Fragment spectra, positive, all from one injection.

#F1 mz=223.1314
- HIGH: 223.1306
- MID: 81.0700 95.0855 107.0855 121.0284
- LOW: 67.0545 93.0700 95.0492 109.0648 109.1012 121.1009 122.0318 123.0804 123.1168 145.1011 159.1170 163.1117 163.1481 176.0704 187.1472 205.1228 205.1574
Call: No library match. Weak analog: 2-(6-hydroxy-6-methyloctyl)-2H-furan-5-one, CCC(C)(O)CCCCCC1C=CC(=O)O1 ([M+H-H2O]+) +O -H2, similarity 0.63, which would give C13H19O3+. Formula: undetermined. Precursor loses C2H4O2 to 163.1117. Fragments with one fitting formula: 163.1481 C12H19+, 163.1117 C11H15O+, 159.1170 C12H15+, 145.1011 C11H13+, 123.1168 C9H15+, 123.0804 C8H11O+, 121.1009 C9H13+, 109.1012 C8H13+, 109.0648 C7H9O+, 107.0855 C8H11+, 95.0855 C7H11+, 95.0492 C6H7O+, 93.0700 C7H9+, 81.0700 C6H9+, 67.0545 C5H7+. Retention time: 152 s.

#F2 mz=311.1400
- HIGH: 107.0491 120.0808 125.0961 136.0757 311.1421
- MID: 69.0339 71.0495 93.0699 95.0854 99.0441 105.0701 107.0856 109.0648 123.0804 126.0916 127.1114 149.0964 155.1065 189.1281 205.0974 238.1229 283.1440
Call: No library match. Tentative formulas, best first: C18H19N2O3+ (100% of fragment height). Fragments with one fitting formula: 155.1065 C9H15O2+, 149.0964 C10H13O+, 136.0757 C8H10NO+, 126.0916 C7H12NO+, 125.0961 C8H13O+, 123.0804 C8H11O+, 120.0808 C8H10N+, 109.0648 C7H9O+, 107.0856 C8H11+, 107.0491 C7H7O+, 105.0701 C8H9+, 99.0441 C5H7O2+, 95.0854 C7H11+, 93.0699 C7H9+, 71.0495 C4H7O+, 69.0339 C4H5O+. Possible markers: 136.0757 (tyrosine immonium), 120.0808 (phenylalanine immonium). Retention time: 148 s.

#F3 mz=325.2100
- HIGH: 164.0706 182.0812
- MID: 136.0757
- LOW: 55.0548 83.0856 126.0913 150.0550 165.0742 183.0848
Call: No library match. Formula: undetermined. Fragments with one fitting formula: 126.0913 C7H12NO+. Retention time: 154 s.

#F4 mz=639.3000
- HIGH: 142.0863 [C7H12NO2+] 164.0707 [C9H10NO2+] 166.0863 [C9H12NO2+] 174.0551 [C10H8NO2+] 182.0813 [C9H12NO3+] 331.1627 339.1342 [C19H19N2O4+]
- MID: 70.0655 [C4H8N+] 124.0756 [C7H10NO+] 136.0759 [C8H10NO+] 148.0757 [C9H10NO+] 180.1021 [C10H14NO2+] 263.1393 [C14H19N2O3+] 299.1378 [C17H19N2O3+] 307.1648 [C16H23N2O4+] 313.1531 [C15H23NO6+•] 314.1611 [C15H24NO6+] 340.1409 [C19H20N2O4+•] 453.2231 [C22H33N2O8+] 454.2333 [C25H32N3O5+] 480.2131 [C26H30N3O6+] 621.2951
Call: Likely formula C33H42N4O9 ([M+H]+, ion C33H43N4O9+). Confidence 0.87. Retention time: 155 s.

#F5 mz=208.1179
- HIGH: 87.0442 [C4H7O2+] 162.0551
- MID: 69.0339 [C4H5O+] 105.0547 [C4H9O3+]
- LOW: 84.9599 143.9970 155.0705 161.0123 163.0586 173.0810 190.0499 191.0918
Call: Likely formula C8H14O5 ([M+NH4]+, ion C8H18NO5+). A better scan would help confirm this. Confidence 0.92. Retention time: 102 s.
Candidates for C8H14O5 [M+NH4]+, with the chance of each: CC(O)CC(=O)OC(C)CC(=O)O 17% | 4-hydroxybutanoyl 3-hydroxybutanoate, CC(O)CC(=O)OC(=O)CCCO 3% | something else 80%

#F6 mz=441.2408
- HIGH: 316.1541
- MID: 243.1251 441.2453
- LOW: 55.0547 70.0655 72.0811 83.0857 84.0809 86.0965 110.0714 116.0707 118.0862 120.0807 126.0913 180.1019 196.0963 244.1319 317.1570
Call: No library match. Formula: undetermined. Fragments with one fitting formula: 126.0913 C7H12NO+, 86.0965 C5H12N+, 70.0655 C4H8N+. Retention time: 144 s.

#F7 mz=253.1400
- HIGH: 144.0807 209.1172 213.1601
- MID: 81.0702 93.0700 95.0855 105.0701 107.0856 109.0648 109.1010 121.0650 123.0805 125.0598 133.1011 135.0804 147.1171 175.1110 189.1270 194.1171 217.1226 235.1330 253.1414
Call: Best ion formula, uncertain: C9H21N2O6+. Another ion of the same compound would help confirm this. Retention time: 153 s.

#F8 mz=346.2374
- HIGH: 346.2381 [C21H32NO3+ (precursor)]
- MID: 86.0965 [C5H12N+] 107.0492 [C7H7O+] 107.0855 [C8H11+] 135.1168 [C10H15+] 149.0961 [C10H13O+] 178.0863 [C10H12NO2+] 187.1441 189.0909 [C12H13O2+]
- LOW: 70.0655 [C4H8N+] 72.0811 [C4H10N+] 85.0286 [C4H5O2+] 93.0700 [C7H9+] 95.0856 [C7H11+] 101.0710 123.1168 [C9H15+] 137.0598 [C8H9O2+] 163.0754 [C10H11O2+] 175.0752 [C11H11O2+] 175.1483 [C13H19+] 215.1392 328.2257 [C21H30NO2+ (H2O lost)]
Call: Best ion formula, uncertain: C21H32NO3+. Confidence 0.85. Retention time: 127 s.

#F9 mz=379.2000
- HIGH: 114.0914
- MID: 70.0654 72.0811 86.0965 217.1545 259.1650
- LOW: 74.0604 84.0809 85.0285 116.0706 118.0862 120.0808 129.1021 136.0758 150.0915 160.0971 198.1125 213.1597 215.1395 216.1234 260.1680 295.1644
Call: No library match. Tentative formulas, best first: C15H31N4O5S+ (100% of fragment height). Fragments with one fitting formula: 114.0914 C6H12NO+, 86.0965 C5H12N+, 84.0809 C5H10N+, 72.0811 C4H10N+, 70.0654 C4H8N+. Possible markers: 86.0965 (leucine or isoleucine immonium). Retention time: 109 s.

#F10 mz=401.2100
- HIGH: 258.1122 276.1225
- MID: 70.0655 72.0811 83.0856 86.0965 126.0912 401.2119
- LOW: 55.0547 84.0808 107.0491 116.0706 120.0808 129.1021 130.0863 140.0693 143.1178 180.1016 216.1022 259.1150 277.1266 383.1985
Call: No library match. Formula: undetermined. Fragments with one fitting formula: 129.1021 C6H13N2O+, 126.0912 C7H12NO+, 120.0808 C8H10N+, 86.0965 C5H12N+, 84.0808 C5H10N+, 83.0856 C6H11+, 72.0811 C4H10N+, 70.0655 C4H8N+, 55.0547 C4H7+. Possible markers: 86.0965 (leucine or isoleucine immonium). Retention time: 153 s.

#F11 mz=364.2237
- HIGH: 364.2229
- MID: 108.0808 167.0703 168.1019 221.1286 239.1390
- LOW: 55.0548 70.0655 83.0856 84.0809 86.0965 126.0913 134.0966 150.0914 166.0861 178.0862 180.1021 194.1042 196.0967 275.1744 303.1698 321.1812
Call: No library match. Tentative formulas, best first: C19H30N3O4+ (100% of fragment height). Fragments with one fitting formula: 150.0914 C9H12NO+, 134.0966 C9H12N+, 126.0913 C7H12NO+, 108.0808 C7H10N+, 86.0965 C5H12N+, 84.0809 C5H10N+, 83.0856 C6H11+, 70.0655 C4H8N+, 55.0548 C4H7+. Retention time: 151 s.

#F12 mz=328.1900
- HIGH: 58.0656 [C3H8N+] 328.1902 [C20H26NO3+ (precursor)]
- MID: 283.1324 [C18H19O3+ (C2H7N lost)]
- LOW: 70.0654 [C4H8N+] 72.0810 [C4H10N+] 84.0809 [C5H10N+] 86.0965 [C5H12N+] 107.0491 [C7H7O+] 116.0707 121.0648 145.0648 [C10H9O+] 147.0813 151.0755 [C9H11O2+] 156.1384 165.0910 176.0833 189.0906 [C12H13O2+] 206.1179 265.0856 268.1098 285.1480 [C18H21O3+ (C2H5N lost)] 297.1115
Call: [M]+ of C20H26NO3; a weak lead is COc1ccc(CC2c3cc(O)c(OC)cc3CC[N+]2(C)C)cc1 or something close to it. Class: Isoquinolines and derivatives. Confidence 0.59. Retention time: 137 s.

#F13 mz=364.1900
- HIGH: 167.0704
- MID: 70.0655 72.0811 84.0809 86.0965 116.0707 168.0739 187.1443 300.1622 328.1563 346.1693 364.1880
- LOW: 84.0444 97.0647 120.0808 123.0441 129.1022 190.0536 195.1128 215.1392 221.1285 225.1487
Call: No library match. Formula: undetermined. Fragments with one fitting formula: 129.1022 C6H13N2O+, 123.0441 C7H7O2+, 120.0808 C8H10N+, 116.0707 C5H10NO2+, 97.0647 C6H9O+, 86.0965 C5H12N+, 84.0809 C5H10N+, 84.0444 C4H6NO+, 72.0811 C4H10N+, 70.0655 C4H8N+. Possible markers: 86.0965 (leucine or isoleucine immonium), 70.0655 (proline immonium). Retention time: 109 s.

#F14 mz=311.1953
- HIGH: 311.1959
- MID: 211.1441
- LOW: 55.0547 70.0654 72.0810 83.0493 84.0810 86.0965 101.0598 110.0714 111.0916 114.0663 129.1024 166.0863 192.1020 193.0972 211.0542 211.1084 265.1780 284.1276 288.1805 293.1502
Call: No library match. Tentative formulas, best first: C16H27N2O4+ (74% of fragment height). Fragments with one fitting formula: 129.1024 C6H13N2O+, 111.0916 C6H11N2+, 110.0714 C5H8N3+, 101.0598 C5H9O2+, 86.0965 C5H12N+, 84.0810 C5H10N+, 83.0493 C5H7O+, 72.0810 C4H10N+, 70.0654 C4H8N+, 55.0547 C4H7+. Possible markers: 84.0810 (lysine or pipecolate immonium), 70.0654 (proline immonium). Retention time: 112 s.

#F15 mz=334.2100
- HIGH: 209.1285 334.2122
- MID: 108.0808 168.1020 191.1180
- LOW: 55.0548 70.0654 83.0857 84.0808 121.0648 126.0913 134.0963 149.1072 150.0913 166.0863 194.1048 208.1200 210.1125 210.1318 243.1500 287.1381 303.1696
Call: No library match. Formula: undetermined. Fragments with one fitting formula: 150.0913 C9H12NO+, 126.0913 C7H12NO+, 121.0648 C8H9O+, 108.0808 C7H10N+, 83.0857 C6H11+, 55.0548 C4H7+. Retention time: 154 s.

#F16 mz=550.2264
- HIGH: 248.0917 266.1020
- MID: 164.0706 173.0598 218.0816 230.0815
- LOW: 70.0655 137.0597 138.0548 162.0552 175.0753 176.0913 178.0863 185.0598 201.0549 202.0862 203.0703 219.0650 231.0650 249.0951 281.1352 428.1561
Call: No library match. Tentative formulas, best first: C27H36NO11+ (94% of fragment height). Retention time: 128 s.

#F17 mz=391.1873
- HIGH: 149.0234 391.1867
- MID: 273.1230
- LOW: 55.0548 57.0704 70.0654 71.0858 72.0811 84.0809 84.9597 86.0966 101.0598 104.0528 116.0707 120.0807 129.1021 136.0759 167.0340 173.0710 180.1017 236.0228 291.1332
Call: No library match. Tentative formulas, best first: C20H27N2O6+ (89% of fragment height). Fragments with one fitting formula: 116.0707 C5H10NO2+, 101.0598 C5H9O2+, 86.0966 C5H12N+, 84.0809 C5H10N+, 71.0858 C5H11+, 70.0654 C4H8N+, 57.0704 C4H9+, 55.0548 C4H7+. Retention time: 129 s.

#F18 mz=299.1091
- HIGH: 299.1096 [C12H20NaO7+ (precursor)]
- MID: 195.0628 [C8H12NaO4+] 213.0734 [C8H14NaO5+ (C4H6O2 lost)]
- LOW: 55.0548 56.9653 72.0810 81.0700 83.0856 93.0701 107.0490 [C7H7O+] 123.0440 [C7H7O2+] 126.0915 127.0365 [C4H8NaO3+] 135.0803 137.0594 180.1021 211.0279 212.0315 229.0385 230.0418 234.0437 281.1176
Call: [M+Na]+ of C12H20O7; best candidate, uncertain: 3R-[3R-(3R-Hydroxybutyryloxy)-butyryloxy)buteric acid, CC(O)CC(=O)OC(C)CC(=O)OC(C)CC(=O)O. Confidence 0.66. Retention time: 157 s.
Candidates for C12H20O7 [M+Na]+, with the chance of each: 3R-[3R-(3R-Hydroxybutyryloxy)-butyryloxy)buteric acid, CC(O)CC(=O)OC(C)CC(=O)OC(C)CC(=O)O 66% | something else 34%

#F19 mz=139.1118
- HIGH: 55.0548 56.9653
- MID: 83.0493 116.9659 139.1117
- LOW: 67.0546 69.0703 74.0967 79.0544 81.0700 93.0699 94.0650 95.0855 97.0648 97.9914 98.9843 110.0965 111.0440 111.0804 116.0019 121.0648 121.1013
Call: Composition C9H15O+; not identified further. Much of the strong signal is not assigned to this ion. Retention time: 115 s.

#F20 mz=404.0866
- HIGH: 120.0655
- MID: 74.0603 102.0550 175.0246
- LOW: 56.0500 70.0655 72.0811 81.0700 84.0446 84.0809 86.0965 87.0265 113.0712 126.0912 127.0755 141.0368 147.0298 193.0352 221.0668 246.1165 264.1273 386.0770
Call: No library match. Tentative formulas, best first: C16H17F3N3O4S+ (100% of fragment height). Top candidate: [M+H]+ of C16H16F3N3O4S. If C16H17F3N3O4S+: fragments: 386.0770 C16H15F3N3O3S+, 120.0655 C4H10NO3+, 102.0550 C4H8NO2+, 86.0965 C5H12N+, 74.0603 C3H8NO+, 72.0811 C4H10N+, 70.0655 C4H8N+, 56.0500 C3H6N+. Retention time: 148 s.

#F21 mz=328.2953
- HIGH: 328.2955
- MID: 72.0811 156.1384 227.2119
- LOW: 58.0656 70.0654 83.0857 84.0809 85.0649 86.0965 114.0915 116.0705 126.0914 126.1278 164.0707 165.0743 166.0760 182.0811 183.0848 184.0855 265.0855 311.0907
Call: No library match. Tentative formulas, best first: C18H38N3O2+ (74% of fragment height). Fragments with one fitting formula: 156.1384 C9H18NO+, 126.1278 C8H16N+, 126.0914 C7H12NO+, 116.0705 C5H10NO2+, 114.0915 C6H12NO+, 86.0965 C5H12N+, 85.0649 C5H9O+, 84.0809 C5H10N+, 83.0857 C6H11+, 72.0811 C4H10N+, 70.0654 C4H8N+, 58.0656 C3H8N+. Retention time: 141 s.

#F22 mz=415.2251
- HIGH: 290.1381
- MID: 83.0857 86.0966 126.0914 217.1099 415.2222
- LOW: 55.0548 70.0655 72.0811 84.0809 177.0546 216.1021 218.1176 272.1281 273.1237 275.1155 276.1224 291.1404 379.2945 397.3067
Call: Best ion formula, uncertain: C20H35N2O5S+. Another ion of the same compound would help confirm this. Much of the strong signal is not assigned to this ion. Retention time: 148 s.

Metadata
Species: Homo sapiens
Acquired on: Q Exactive
Clinical group: healthy
Extract: ethanol-water (9:1)
Method: C18 positive ESI, Q Exactive
Material: feces
Study: Amerindians UrbanizationGradient
MassIVE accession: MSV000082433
